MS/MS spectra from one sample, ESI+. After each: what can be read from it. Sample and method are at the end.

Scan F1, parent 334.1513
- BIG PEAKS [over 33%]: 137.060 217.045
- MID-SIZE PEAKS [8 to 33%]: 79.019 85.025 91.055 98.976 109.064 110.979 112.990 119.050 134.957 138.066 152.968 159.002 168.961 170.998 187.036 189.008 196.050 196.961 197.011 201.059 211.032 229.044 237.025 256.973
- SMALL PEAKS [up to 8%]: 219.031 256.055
Tentative composition C14H24NO8+. Much of the strong signal is not assigned to this ion. tR 1.1 min.

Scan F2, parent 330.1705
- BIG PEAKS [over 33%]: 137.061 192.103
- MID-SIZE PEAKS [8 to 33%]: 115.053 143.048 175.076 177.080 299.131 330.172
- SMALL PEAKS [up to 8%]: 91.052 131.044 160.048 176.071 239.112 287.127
Likely Reticuline, COc1ccc(CC2c3cc(O)c(OC)cc3CCN2C)cc1O (C19H23NO4, [M+H]+). Likely class: Isoquinolines and derivatives. (p = 0.80). tR 1.9 min.
Assigned peaks: 115.053 = C9H7+; 137.061 = C8H9O2+ (*Cc1ccc(OC)c(O)c1); 143.048 = C10H7O+; 175.076 = C11H11O2+; 176.071 = C10H10NO2+; 192.103 = C11H14NO2+ (*C1c2cc(O)c(OC)cc2CCN1C); 287.127 = C17H19O4+; 299.131 = C18H19O4+; 330.172 = precursor
Structure candidates for C19H23NO4 [M+H]+, most likely first: Reticuline, COc1ccc(CC2c3cc(O)c(OC)cc3CCN2C)cc1O, p=80%; COc1ccc(CC2c3cc(OC)c(O)cc3CCN2C)cc1O, p=4%; something else, p=16%

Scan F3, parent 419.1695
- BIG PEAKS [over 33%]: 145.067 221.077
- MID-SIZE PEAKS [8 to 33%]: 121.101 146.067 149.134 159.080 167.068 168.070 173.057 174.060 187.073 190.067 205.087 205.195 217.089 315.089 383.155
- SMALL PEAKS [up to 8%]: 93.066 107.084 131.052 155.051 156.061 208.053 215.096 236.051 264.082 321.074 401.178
Tentative composition C22H27O8+. Much of the strong signal is not assigned to this ion. tR 2.1 min.

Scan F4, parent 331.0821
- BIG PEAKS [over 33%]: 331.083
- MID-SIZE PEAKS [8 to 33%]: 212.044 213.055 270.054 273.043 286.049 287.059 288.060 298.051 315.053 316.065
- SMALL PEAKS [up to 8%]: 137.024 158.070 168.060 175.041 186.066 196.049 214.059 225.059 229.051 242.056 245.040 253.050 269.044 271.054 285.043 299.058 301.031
Composition C17H15O7+; not identified further. tR 2.3 min.

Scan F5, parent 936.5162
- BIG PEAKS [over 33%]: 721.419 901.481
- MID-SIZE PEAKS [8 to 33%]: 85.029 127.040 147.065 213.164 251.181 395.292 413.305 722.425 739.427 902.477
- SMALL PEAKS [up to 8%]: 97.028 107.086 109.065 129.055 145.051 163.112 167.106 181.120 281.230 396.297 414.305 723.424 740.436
Tentatively CC(CCC1(O)OC2CC3C4CC=C5CC(O)CC(OC6OC(CO)C(O)C(O)C6O)C5(C)C4CCC3(C)C2C1C)COC1OC(CO)C(O)C(O)C1OC1OC(C)C(O)C(O)C1O or a related isomer (C45H74O19, [M+NH4]+). (p = 0.59). tR 2.4 min.
Assigned peaks: 85.029 = C4H5O2+; 97.028 = C5H5O2+; 107.086 = C8H11+; 109.065 = C7H9O+; 127.040 = C6H7O3+; 129.055 = C6H9O3+; 145.051 = C6H9O4+; 147.065 = C6H11O4+; 163.112 = C11H15O+; 167.106 = C10H15O2+; 181.120 = C11H17O2+; 213.164 = C16H21+; 251.181 = C19H23+; 395.292 = C27H39O2+; 413.305 = C27H41O3+; 414.305 = C26H40NO3+; 721.419 = C32H65O17+; 901.481 = C45H73O18+; 902.477 = C44H72NO18+
Structure candidates for C45H74O19 [M+NH4]+, most likely first: CC(CCC1(O)OC2CC3C4CC=C5CC(O)CC(OC6OC(CO)C(O)C(O)C6O)C5(C)C4CCC3(C)C2C1C)COC1OC(CO)C(O)C(O)C1OC1OC(C)C(O)C(O)C1O, p=37%; CC(CCC1(O)OC2CC3C4CC=C5CC(OC6OC(CO)C(O)C(O)C6OC6OC(C)C(O)C(O)C6O)CCC5(C)C4CCC3(C)C2(O)C1C)COC1OC(CO)C(O)C(O)C1O, p=3%; something else, p=60%

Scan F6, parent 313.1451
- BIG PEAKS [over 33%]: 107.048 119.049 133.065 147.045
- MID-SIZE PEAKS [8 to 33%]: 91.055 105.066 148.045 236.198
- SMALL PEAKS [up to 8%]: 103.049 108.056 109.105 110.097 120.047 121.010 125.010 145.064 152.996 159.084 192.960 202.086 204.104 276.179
Tentatively 5-hydroxy-1,7-bis(4-hydroxyphenyl)hept-1-en-3-one, O=C(C=Cc1ccc(O)cc1)CC(O)CCc1ccc(O)cc1 or a related isomer (C19H20O4, [M+H]+). Likely class: Diarylheptanoids. (p = 0.50). tR 2.6 min.
Assigned peaks: 91.055 = C7H7+; 107.048 = C7H7O+; 119.049 = C8H7O+; 133.065 = C9H9O+; 145.064 = C10H9O+; 147.045 = C9H7O2+
Structure candidates for C19H20O4 [M+H]+, most likely first: 5-hydroxy-1,7-bis(4-hydroxyphenyl)hept-1-en-3-one, O=C(C=Cc1ccc(O)cc1)CC(O)CCc1ccc(O)cc1, p=43%; something else, p=57%

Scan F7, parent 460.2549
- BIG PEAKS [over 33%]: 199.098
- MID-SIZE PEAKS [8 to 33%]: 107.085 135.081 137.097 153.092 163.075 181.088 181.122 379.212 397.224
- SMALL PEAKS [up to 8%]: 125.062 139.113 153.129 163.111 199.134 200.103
Tentative composition C22H38NO9+. A better scan would help confirm this. (p = 0.62). tR 2.9 min.
Assigned peaks: 107.085 = C8H11+; 125.062 = C7H9O2+; 135.081 = C9H11O+; 137.097 = C9H13O+; 139.113 = C9H15O+; 153.092 = C9H13O2+; 163.075 = C10H11O2+; 163.111 = C11H15O+; 181.122 = C11H17O2+; 199.098 = C10H15O4+; 199.134 = C11H19O3+; 379.212 = C21H31O6+; 397.224 = C21H33O7+

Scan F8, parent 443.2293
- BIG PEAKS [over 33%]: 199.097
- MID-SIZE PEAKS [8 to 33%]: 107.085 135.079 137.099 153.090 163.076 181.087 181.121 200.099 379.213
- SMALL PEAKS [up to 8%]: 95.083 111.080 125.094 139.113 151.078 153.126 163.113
Tentative composition C22H35O9+. The call may need more than this one scan. (p = 0.56). tR 2.9 min.
Assigned peaks: 107.085 = C8H11+; 111.080 = C7H11O+; 135.079 = C9H11O+; 139.113 = C9H15O+; 153.090 = C9H13O2+; 153.126 = C10H17O+; 163.076 = C10H11O2+; 163.113 = C11H15O+; 181.087 = C10H13O3+; 181.121 = C11H17O2+; 199.097 = C10H15O4+; 379.213 = C21H31O6+

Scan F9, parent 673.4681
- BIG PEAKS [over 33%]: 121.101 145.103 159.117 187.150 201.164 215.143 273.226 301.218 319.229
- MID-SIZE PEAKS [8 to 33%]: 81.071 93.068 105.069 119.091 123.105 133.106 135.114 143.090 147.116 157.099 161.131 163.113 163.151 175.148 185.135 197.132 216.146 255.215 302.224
Tentative composition C40H65O8+. (p = 0.86). tR 3.2 min.
Assigned peaks: 81.071 = C6H9+; 93.068 = C7H9+; 105.069 = C8H9+; 121.101 = C9H13+; 145.103 = C11H13+; 147.116 = C11H15+; 159.117 = C12H15+; 163.113 = C11H15O+; 175.148 = C13H19+; 187.150 = C14H19+; 197.132 = C15H17+; 201.164 = C15H21+; 215.143 = C15H19O+; 301.218 = C20H29O2+; 319.229 = C20H31O3+

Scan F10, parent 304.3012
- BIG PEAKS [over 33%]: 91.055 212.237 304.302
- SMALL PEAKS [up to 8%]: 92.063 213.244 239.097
Likely Benzododecinium, CCCCCCCCCCCC[N+](C)(C)Cc1ccccc1 or a close isomer (C21H38N, [M]+). Likely class: Benzene and substituted derivatives. A better scan would help confirm this. (p = 0.80). tR 3.7 min.
Assigned peaks: 91.055 = C7H7+; 212.237 = C14H30N+; 304.302 = precursor
Structure candidates for C21H38N [M]+, most likely first: Benzododecinium, CCCCCCCCCCCC[N+](C)(C)Cc1ccccc1, p=80%; something else, p=20%

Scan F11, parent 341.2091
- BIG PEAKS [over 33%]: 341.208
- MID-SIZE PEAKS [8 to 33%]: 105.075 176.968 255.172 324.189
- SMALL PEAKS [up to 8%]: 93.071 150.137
Tentative composition C20H30NaO3+. This ion alone may not settle the call. tR 3.8 min.

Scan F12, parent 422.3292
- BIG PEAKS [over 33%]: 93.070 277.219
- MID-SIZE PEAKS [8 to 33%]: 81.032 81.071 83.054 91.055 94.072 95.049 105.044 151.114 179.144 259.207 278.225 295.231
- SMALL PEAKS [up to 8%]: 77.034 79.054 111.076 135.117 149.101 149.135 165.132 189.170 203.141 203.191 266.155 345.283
Tentative composition C25H44NO4+. A better scan would help confirm this. (p = 0.76). tR 4.6 min.
Assigned peaks: 79.054 = C6H7+; 81.032 = C5H5O+; 81.071 = C6H9+; 91.055 = C7H7+; 93.070 = C7H9+; 95.049 = C6H7O+; 135.117 = C10H15+; 179.144 = C12H19O+; 203.141 = C14H19O+; 259.207 = C18H27O+; 277.219 = C18H29O2+

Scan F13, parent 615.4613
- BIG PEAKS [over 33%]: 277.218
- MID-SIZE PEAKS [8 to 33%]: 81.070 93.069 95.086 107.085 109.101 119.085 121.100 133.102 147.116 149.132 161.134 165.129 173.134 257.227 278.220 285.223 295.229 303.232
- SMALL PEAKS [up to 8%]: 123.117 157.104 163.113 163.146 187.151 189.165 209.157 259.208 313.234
Tentative composition C36H64NaO6+. The call may need more than this one scan. (p = 0.57). tR 4.9 min.
Assigned peaks: 81.070 = C6H9+; 95.086 = C7H11+; 109.101 = C8H13+; 123.117 = C9H15+; 133.102 = C10H13+; 149.132 = C11H17+; 161.134 = C12H17+; 163.113 = C11H15O+; 165.129 = C11H17O+; 173.134 = C13H17+; 189.165 = C14H21+; 259.208 = C18H27O+; 277.218 = C18H29O2+; 285.223 = C20H29O+; 295.229 = C18H31O3+

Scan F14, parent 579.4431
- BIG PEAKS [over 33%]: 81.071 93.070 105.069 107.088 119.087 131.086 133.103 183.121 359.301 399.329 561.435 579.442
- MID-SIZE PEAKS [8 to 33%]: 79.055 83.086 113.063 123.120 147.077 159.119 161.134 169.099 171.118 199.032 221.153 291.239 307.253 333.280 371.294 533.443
Tentative composition C36H60NaO4+. This ion alone may not settle the call. (p = 0.66). tR 5.2 min.
Assigned peaks: 79.055 = C6H7+; 81.071 = C6H9+; 83.086 = C6H11+; 93.070 = C7H9+; 119.087 = C9H11+; 131.086 = C10H11+; 147.077 = C8H12NaO+; 159.119 = C12H15+; 161.134 = C12H17+; 171.118 = C13H15+; 399.329 = C27H43O2+; 579.442 = precursor

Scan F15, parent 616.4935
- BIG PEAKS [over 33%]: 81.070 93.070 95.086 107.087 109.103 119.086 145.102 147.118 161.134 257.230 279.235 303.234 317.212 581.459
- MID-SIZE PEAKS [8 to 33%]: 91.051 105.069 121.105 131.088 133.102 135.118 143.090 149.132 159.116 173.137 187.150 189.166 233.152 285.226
Tentative composition C38H66NO5+. (p = 0.54). tR 5.3 min.
Assigned peaks: 81.070 = C6H9+; 93.070 = C7H9+; 95.086 = C7H11+; 105.069 = C8H9+; 107.087 = C8H11+; 109.103 = C8H13+; 119.086 = C9H11+; 133.102 = C10H13+; 135.118 = C10H15+; 145.102 = C11H13+; 147.118 = C11H15+; 149.132 = C11H17+; 159.116 = C12H15+; 161.134 = C12H17+; 187.150 = C14H19+; 233.152 = C15H21O2+; 279.235 = C18H31O2+; 303.234 = C20H31O2+; 317.212 = C20H29O3+; 581.459 = C38H61O4+

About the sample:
Instrument: Maxis II HD Bruker q-TOF
Material: 5-(4-methyl-5-oxo-2H-furan-3-yl)pentanoic acid
Run type: standard
Dataset: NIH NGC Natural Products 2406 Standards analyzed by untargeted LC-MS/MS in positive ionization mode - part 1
